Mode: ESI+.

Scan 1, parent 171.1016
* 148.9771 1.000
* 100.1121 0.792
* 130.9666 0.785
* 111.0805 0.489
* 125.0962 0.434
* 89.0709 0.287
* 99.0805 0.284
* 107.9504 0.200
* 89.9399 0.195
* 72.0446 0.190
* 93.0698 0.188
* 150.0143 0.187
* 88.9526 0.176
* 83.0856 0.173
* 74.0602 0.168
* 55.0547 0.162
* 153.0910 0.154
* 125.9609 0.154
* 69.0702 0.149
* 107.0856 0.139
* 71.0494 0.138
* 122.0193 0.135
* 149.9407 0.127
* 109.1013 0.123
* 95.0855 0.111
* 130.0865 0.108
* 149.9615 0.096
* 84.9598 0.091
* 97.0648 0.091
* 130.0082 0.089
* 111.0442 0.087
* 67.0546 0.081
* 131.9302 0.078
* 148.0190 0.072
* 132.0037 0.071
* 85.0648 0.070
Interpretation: Ion C9H15O3+, likely [M+H]+ of C9H14O3; structure open. Much of the strong signal is not assigned to this ion. Eluted at 2.2 min.

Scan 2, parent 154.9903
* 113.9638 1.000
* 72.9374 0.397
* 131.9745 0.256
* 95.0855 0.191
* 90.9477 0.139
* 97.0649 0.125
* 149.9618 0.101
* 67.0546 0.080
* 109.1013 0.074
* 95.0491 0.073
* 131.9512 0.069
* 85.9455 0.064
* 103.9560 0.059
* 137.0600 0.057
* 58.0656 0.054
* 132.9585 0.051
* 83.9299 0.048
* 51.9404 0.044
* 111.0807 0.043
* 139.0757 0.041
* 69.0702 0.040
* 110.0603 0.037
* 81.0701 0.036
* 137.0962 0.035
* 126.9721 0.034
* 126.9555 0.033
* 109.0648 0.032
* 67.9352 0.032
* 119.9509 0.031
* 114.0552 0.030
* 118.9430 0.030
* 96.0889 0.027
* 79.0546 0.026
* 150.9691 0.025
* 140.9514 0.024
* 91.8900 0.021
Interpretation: Probably not a sample metabolite as such: iron adduct ion, FeC4H7N2O+. Eluted at 2.2 min.

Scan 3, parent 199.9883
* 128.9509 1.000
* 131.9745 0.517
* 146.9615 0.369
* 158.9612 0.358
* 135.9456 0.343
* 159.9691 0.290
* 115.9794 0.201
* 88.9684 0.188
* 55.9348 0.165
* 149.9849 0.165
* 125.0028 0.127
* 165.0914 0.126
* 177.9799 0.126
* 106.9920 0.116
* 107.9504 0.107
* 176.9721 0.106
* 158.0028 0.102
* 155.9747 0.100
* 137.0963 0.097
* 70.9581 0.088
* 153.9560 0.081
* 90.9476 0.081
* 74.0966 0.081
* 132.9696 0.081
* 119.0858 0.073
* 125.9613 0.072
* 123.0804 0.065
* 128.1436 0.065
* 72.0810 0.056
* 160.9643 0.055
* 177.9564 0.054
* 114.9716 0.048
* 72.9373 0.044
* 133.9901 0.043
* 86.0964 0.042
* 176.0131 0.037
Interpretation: Reads as inorganic or metal-containing ion. Eluted at 2.3 min.

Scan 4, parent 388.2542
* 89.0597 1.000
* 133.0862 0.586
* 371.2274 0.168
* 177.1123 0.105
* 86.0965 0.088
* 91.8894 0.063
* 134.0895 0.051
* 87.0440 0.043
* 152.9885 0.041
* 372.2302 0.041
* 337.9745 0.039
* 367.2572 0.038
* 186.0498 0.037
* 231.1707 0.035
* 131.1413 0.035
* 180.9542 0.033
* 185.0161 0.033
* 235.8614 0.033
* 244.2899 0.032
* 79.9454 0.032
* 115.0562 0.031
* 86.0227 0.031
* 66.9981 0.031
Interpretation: Likely Octaethylene glycol, OCCOCCOCCOCCOCCOCCOCCOCCO (C16H34O9, [M+NH4]+). Class: Organooxygen compounds. Eluted at 2.3 min.
Ranked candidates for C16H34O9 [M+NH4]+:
  87% Octaethylene glycol, OCCOCCOCCOCCOCCOCCOCCOCCO
  13% not listed
Peaks:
  87.0440: C4H7O2+
  89.0597: C4H9O2+ (piece *CCOCCO)
  133.0862: C6H13O3+ (piece *CCOCCOCCO)
  177.1123: C8H17O4+ (piece *CCOCCOCCOCCO)
  371.2274: C16H35O9+

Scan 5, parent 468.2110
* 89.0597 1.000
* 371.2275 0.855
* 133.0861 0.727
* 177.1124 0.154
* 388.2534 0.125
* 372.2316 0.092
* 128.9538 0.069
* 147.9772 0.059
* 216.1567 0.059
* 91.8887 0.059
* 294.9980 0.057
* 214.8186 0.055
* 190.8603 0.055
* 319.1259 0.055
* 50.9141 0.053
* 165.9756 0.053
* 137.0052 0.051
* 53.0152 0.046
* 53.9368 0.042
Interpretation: Tentatively O=S(=O)(O)OCCOCCOCCOCCOCCOCCOCCOCCO (C16H34O12S, [M+NH4]+). Class: Organic sulfuric acids and derivatives. Eluted at 2.3 min.
Ranked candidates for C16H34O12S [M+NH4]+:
  63% O=S(=O)(O)OCCOCCOCCOCCOCCOCCOCCOCCO
  37% not listed
Peaks:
  89.0597: C4H9O2+
  133.0861: C6H13O3+
  137.0052: C7H5OS+
  177.1124: C8H17O4+
  371.2275: C16H35O9+

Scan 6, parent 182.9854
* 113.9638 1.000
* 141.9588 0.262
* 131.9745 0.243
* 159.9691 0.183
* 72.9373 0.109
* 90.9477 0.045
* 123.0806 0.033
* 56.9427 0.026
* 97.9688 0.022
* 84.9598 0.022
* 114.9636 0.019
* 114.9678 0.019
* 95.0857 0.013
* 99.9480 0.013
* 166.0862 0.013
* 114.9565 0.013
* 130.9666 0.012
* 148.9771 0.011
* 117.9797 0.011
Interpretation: Reads as inorganic or metal-containing ion. Eluted at 2.3 min.

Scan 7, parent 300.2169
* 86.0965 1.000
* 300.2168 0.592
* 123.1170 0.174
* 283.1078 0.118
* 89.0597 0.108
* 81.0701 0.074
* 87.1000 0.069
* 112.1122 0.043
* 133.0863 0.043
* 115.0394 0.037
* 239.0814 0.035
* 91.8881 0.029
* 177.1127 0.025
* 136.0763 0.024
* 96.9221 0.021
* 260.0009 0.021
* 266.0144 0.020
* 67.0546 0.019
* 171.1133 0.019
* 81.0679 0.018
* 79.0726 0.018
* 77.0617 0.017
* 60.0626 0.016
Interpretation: Ion C16H30NO4+, likely [M+H]+ of C16H29NO4; structure open. Eluted at 2.3 min.
Ranked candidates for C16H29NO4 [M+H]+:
  31% CCN1C(C)(C)CC(OC(=O)CCC(=O)OC)CC1(C)C
  10% CCN1C(C)(C)CC(OC(=O)CCCC(=O)O)CC1(C)C (in silico)
  59% not listed
Peaks:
  81.0701: C6H9+
  86.0965: C5H12N+
  112.1122: C7H14N+
  123.1170: C9H15+
  300.2168: C16H30NO4+ (precursor)

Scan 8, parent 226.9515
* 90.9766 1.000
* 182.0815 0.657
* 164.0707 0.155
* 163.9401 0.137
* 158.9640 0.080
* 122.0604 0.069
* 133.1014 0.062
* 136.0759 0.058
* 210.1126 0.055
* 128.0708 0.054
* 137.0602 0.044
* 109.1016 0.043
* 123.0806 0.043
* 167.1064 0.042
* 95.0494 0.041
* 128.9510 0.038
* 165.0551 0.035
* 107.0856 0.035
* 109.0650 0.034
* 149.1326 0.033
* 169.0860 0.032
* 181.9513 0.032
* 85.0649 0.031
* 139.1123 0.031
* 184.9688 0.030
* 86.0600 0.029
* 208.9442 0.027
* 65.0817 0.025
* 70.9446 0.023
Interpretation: Probably not a sample metabolite as such: salt cluster ion, C3HO4F3Na3+. Eluted at 2.3 min.

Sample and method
Source: Homo sapiens
Acquired on: Q Exactive
This injection: method: positive mode, Q Exactive; clinical group: schizophrenia; material: stool
Study: Schizophrenia and aging study
